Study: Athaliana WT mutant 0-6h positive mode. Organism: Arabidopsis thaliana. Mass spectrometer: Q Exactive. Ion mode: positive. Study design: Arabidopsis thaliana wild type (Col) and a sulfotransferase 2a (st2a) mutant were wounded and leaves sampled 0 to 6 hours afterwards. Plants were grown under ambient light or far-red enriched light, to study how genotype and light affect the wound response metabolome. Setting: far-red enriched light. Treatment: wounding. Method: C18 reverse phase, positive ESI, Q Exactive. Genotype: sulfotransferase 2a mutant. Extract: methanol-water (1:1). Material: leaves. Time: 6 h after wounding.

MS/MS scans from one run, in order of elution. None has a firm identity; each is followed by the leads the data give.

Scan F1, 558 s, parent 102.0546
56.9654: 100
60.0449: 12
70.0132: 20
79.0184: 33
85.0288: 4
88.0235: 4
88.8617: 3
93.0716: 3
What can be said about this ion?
Tentative composition C4H8NO2+. Some main peaks are unassigned, so the spectrum may be mixed.

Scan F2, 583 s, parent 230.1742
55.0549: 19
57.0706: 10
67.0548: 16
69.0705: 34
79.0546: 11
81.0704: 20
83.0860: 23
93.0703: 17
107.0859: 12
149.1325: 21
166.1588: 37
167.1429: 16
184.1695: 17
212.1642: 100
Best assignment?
Likely formula C12H23NO3 ([M+H]+, ion C12H24NO3+).
Annotated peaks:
- 55.0549 C4H7+
- 57.0706 C4H9+
- 67.0548 C5H7+
- 69.0705 C5H9+
- 79.0546 C6H7+
- 81.0704 C6H9+
- 83.0860 C6H11+
- 93.0703 C7H9+
- 107.0859 C8H11+
- 149.1325 C11H17+ loss of CH7NO3
- 166.1588 C11H20N+ loss of CH2O2 + H2O
- 167.1429 C11H19O+ loss of CH5NO2
- 184.1695 C11H22NO+ loss of CH2O2
- 212.1642 C12H22NO2+ loss of H2O

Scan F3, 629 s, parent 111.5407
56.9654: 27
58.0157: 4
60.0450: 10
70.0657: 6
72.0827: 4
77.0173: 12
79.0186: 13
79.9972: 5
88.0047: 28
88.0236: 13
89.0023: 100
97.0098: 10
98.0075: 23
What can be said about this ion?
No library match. Formula: undetermined.

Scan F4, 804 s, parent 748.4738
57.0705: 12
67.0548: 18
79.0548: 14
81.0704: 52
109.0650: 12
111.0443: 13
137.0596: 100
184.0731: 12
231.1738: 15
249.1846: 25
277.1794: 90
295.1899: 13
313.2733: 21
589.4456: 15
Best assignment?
Tentative composition C38H71NO11P+.
Annotated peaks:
- 57.0705 C4H9+
- 67.0548 C5H7+
- 79.0548 C6H7+
- 81.0704 C6H9+
- 109.0650 C7H9O+
- 111.0443 C6H7O2+
- 137.0596 C8H9O2+
- 184.0731 C5H15NO4P+
- 249.1846 C16H25O2+
- 589.4456 C36H61O6+

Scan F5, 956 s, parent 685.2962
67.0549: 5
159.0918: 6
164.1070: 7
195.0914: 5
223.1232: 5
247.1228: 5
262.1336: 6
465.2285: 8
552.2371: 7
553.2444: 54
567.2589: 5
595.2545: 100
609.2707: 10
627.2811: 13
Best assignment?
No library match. Formula: undetermined. Small ions: 164.1070 C10H14NO+, 159.0918 C10H11N2+, 67.0549 C5H7+.

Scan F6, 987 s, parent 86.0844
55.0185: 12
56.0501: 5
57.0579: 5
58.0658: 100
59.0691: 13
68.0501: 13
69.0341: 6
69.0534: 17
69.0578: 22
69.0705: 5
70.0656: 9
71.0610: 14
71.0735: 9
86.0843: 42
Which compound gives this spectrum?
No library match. Formula: undetermined. Mass differences fit NH3 to 69.0578. Small ions: 71.0610 C3H7N2+, 70.0656 C4H8N+, 58.0658 C3H8N+.

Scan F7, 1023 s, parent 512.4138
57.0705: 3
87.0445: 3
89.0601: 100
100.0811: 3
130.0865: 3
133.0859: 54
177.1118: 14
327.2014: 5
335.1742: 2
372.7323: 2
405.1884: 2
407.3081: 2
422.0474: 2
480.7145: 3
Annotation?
[M+NH4]+ of C26H54O8; a weak lead is Dodecylheptaglycol, CCCCCCCCCCCCOCCOCCOCCOCCOCCOCCOCCO or something close to it.
Annotated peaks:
- 89.0601 C4H9O2+
- 133.0859 C6H13O3+
- 177.1118 C8H17O4+
- 327.2014 C14H31O8+
Chance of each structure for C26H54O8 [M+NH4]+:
- 0.34 Dodecylheptaglycol, CCCCCCCCCCCCOCCOCCOCCOCCOCCOCCOCCO
- 0.66 not listed

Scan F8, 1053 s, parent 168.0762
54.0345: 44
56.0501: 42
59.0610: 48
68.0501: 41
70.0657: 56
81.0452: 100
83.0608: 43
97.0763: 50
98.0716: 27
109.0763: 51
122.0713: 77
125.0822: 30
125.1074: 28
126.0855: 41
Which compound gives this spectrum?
Likely formula C7H9N3O2 ([M+H]+, ion C7H10N3O2+).
Annotated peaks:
- 54.0345 C3H4N+
- 56.0501 C3H6N+
- 59.0610 C2H7N2+
- 68.0501 C4H6N+
- 70.0657 C4H8N+ loss of C3H2N2O2
- 81.0452 C4H5N2+ loss of C3H5NO2
- 83.0608 C4H7N2+ loss of C3H3NO2
- 97.0763 C5H9N2+ loss of C2HNO2
- 98.0716 C4H8N3+ loss of C3H2O2
- 109.0763 C6H9N2+ loss of CHNO2
- 122.0713 C6H8N3+ loss of CH2O2
Chance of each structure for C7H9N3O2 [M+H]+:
- 0.16 2-(4-amino-2-methylpyrimidin-5-yl)acetic acid, Cc1ncc(CC(=O)O)c(N)n1
- 0.05 Spinacine, O=C(O)C1Cc2[nH]cnc2CN1
- 0.79 not listed

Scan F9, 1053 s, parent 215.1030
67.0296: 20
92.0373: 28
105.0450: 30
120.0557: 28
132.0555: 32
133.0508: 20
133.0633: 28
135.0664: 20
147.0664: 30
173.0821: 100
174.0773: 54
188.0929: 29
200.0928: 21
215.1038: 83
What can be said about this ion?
Tentative composition C10H11N6+. This ion alone may not settle the call.
Annotated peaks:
- 67.0296 C3H3N2+
- 92.0373 C5H4N2+•
- 105.0450 C6H5N2+
- 120.0557 C6H6N3+ loss of C4H5N3
- 132.0555 C7H6N3+ loss of C3H5N3
- 133.0508 C6H5N4+ loss of C4H6N2
- 133.0633 C7H7N3+•
- 135.0664 C6H7N4+ loss of C4H4N2
- 147.0664 C7H7N4+ loss of C3H4N2
- 173.0821 C9H9N4+ loss of CH2N2
- 174.0773 C8H8N5+ loss of C2H3N
- 188.0929 C9H10N5+ loss of HCN
- 215.1038 precursor

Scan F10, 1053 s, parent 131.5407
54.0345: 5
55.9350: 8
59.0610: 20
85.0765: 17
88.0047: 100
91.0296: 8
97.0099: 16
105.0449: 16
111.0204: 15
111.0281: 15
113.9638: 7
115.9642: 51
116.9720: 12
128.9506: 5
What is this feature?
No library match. Formula: undetermined.

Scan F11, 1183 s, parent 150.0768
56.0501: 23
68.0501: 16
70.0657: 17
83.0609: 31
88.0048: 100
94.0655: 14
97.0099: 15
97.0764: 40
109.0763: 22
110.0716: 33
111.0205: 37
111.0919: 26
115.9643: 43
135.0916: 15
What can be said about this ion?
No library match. Formula: undetermined. Small ions: 111.0919 C6H11N2+, 97.0764 C5H9N2+, 83.0609 C4H7N2+, 70.0657 C4H8N+, 56.0501 C3H6N+. Possible markers: 70.0657 (proline immonium).

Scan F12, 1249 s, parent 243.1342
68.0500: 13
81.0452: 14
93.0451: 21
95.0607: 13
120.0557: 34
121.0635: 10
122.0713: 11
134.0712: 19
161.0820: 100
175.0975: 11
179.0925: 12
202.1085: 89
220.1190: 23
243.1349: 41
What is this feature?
Tentative composition C12H15N6+. This ion alone may not settle the call.
Annotated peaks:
- 68.0500 C4H6N+
- 81.0452 C4H5N2+
- 93.0451 C5H5N2+
- 95.0607 C5H7N2+
- 120.0557 C6H6N3+
- 121.0635 C6H7N3+•
- 122.0713 C6H8N3+
- 134.0712 C7H8N3+
- 161.0820 C8H9N4+ loss of C4H6N2
- 175.0975 C9H11N4+ loss of C3H4N2
- 202.1085 C10H12N5+ loss of C2H3N
- 243.1349 precursor

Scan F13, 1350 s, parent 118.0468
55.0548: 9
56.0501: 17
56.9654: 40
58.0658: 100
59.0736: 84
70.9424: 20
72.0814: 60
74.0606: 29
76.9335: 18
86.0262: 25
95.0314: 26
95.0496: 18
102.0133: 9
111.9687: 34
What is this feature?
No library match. Formula: undetermined. Small ions: 55.0548 C4H7+.

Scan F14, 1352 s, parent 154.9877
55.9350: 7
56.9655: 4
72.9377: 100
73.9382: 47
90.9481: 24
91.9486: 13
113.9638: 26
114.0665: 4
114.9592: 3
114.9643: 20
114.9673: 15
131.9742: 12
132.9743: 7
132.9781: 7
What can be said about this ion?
Likely inorganic or metal-containing ion.
